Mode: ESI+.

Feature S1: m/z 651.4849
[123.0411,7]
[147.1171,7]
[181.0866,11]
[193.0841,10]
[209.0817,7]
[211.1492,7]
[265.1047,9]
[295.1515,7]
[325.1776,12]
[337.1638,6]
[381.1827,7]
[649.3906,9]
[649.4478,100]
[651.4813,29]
Fragments with one fitting formula: 147.1171 C11H15+. Retention time: 582 s.

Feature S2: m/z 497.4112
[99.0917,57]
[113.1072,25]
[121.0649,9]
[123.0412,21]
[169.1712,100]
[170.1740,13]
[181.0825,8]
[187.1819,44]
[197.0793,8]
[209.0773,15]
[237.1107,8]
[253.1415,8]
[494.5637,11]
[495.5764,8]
Fragments with one fitting formula: 121.0649 C8H9O+, 113.1072 C6H13N2+, 99.0917 C5H11N2+. Retention time: 588 s.

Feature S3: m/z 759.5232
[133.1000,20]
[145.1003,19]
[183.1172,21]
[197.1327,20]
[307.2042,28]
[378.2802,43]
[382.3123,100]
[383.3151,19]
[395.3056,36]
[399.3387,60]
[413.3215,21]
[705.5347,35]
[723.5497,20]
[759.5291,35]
No annotation. Retention time: 589 s.

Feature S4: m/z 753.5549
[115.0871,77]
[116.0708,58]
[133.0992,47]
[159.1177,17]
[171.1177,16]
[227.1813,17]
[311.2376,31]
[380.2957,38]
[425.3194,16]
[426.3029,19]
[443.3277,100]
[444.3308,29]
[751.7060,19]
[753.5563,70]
Likely CCC=CCC=CCC=CCC=CCC=CCC=CCCC(=O)NCCCC(NC(=O)CCC=CCC=CCC=CCC=CCC=CCC=CCC)C(=O)O or a close isomer (C49H72N2O4, [M+H]+). Likely class: Carboxylic acids and derivatives. Retention time: 590 s.
Candidates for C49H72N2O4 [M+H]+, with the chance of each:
- CCC=CCC=CCC=CCC=CCC=CCC=CCCC(=O)NCCCC(NC(=O)CCC=CCC=CCC=CCC=CCC=CCC=CCC)C(=O)O (73%)
- not listed (27%)
Peak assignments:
- 115.0871 = C5H11N2O+
- 116.0708 = C5H10NO2+
- 159.1177 = C12H15+
- 171.1177 = C13H15+
- 311.2376 = C22H31O+
- 380.2957 = C26H38NO+
- 425.3194 = C32H41+
- 426.3029 = C30H38N2+•
- 443.3277 = C27H43N2O3+
- 753.5563 = C49H73N2O4+ (precursor)

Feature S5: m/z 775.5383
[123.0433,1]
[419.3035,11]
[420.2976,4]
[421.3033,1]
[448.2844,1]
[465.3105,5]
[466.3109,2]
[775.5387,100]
[M+Na]+ of C49H72N2O4; a weak lead is CCC=CCC=CCC=CCC=CCC=CCC=CCCC(=O)NCCCC(NC(=O)CCC=CCC=CCC=CCC=CCC=CCC=CCC)C(=O)O or something close to it. This ion alone may not settle the call. Retention time: 591 s.
Peak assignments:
- 419.3035 = C26H40N2NaO+
- 466.3109 = C33H40NO+
- 775.5387 = C49H72N2NaO4+ (precursor)

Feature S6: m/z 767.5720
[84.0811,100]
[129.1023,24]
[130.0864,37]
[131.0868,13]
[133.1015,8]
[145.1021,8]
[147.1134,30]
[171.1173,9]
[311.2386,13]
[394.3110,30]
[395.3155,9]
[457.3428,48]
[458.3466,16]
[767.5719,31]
Fragments with one fitting formula: 171.1173 C13H15+, 147.1134 C6H15N2O2+, 133.1015 C10H13+, 130.0864 C6H12NO2+, 129.1023 C6H13N2O+, 84.0811 C5H10N+. Often a marker: 84.0811 (lysine or pipecolate immonium); isomers are possible. Retention time: 595 s.

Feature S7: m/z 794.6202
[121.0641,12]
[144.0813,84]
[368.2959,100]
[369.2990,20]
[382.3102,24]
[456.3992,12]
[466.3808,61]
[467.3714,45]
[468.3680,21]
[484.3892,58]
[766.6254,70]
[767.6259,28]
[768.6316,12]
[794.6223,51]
Neutral losses: CO to 766.6254. Fragments with one fitting formula: 144.0813 C10H10N+. Retention time: 604 s.

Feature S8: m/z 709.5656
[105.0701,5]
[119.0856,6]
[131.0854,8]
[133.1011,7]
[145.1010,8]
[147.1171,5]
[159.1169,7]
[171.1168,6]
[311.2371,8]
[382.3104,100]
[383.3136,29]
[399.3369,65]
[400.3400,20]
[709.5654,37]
Fragments with one fitting formula: 171.1168 C13H15+, 159.1169 C12H15+, 145.1010 C11H13+, 133.1011 C10H13+, 131.0854 C10H11+, 119.0856 C9H11+, 105.0701 C8H9+. Retention time: 617 s.

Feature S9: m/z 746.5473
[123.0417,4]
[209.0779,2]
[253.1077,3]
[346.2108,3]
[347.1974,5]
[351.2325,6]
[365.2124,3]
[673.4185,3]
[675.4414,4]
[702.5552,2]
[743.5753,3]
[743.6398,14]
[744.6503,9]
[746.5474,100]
Neutral losses: CO2 to 702.5552. Retention time: 627 s.

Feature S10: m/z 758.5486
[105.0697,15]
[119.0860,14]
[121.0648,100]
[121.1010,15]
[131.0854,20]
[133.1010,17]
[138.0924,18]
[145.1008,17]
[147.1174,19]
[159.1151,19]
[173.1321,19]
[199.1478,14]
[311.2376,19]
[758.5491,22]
Fragments with one fitting formula: 173.1321 C13H17+, 147.1174 C11H15+, 145.1008 C11H13+, 133.1010 C10H13+, 131.0854 C10H11+, 121.1010 C9H13+, 121.0648 C8H9O+, 119.0860 C9H11+, 105.0697 C8H9+. Retention time: 653 s.

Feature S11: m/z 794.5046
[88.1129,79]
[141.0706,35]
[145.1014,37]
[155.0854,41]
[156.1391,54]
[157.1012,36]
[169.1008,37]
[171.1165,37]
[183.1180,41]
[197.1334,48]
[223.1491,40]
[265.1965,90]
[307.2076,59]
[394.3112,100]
Fragments with one fitting formula: 171.1165 C13H15+, 169.1008 C13H13+, 157.1012 C12H13+, 156.1391 C9H18NO+, 155.0854 C12H11+, 145.1014 C11H13+, 141.0706 C11H9+, 88.1129 C5H14N+. Retention time: 666 s.

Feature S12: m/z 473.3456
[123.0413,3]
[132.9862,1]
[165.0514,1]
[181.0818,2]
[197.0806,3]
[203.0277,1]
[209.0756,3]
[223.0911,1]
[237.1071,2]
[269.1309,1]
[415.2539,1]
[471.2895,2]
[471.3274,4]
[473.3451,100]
Ion formula probably C24H50NaO7+. Retention time: 699 s.

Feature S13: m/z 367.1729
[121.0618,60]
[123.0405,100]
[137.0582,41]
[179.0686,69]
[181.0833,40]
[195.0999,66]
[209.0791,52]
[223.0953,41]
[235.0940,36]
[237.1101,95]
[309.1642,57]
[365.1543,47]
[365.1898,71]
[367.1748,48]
Ion formula probably C17H28NaO7+. The call may need more than this one scan. Retention time: 712 s.
Peak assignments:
- 121.0618 = C6H10NaO+
- 137.0582 = C6H10NaO2+
- 179.0686 = C8H12NaO3+ (C9H16O4 lost)
- 181.0833 = C8H14NaO3+ (C9H14O4 lost)
- 195.0999 = C9H16NaO3+ (C8H12O4 lost)
- 209.0791 = C9H14NaO4+ (C8H14O3 lost)
- 223.0953 = C10H16NaO4+ (C7H12O3 lost)
- 235.0940 = C11H16NaO4+ (C6H12O3 lost)
- 237.1101 = C11H18NaO4+ (C6H10O3 lost)
- 367.1748 = C17H28NaO7+ (precursor)

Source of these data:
Mass spectrometer: maXis
Preparation in this study: Fatty acids chemically coupled to amines; crude mixtures analysed by LC-MS/MS on a Bruker maXis Q-ToF in positive mode, Kinetex polar C18 column, water/acetonitrile with 0.1% formic acid gradient.
Material: synthetic N-acyl amide mixture from C22:6 fatty acid
Method: LC-MS/MS positive mode, maXis Q-ToF
Run type: standard
Project: Synthetic mixtures of acyl amides
Repository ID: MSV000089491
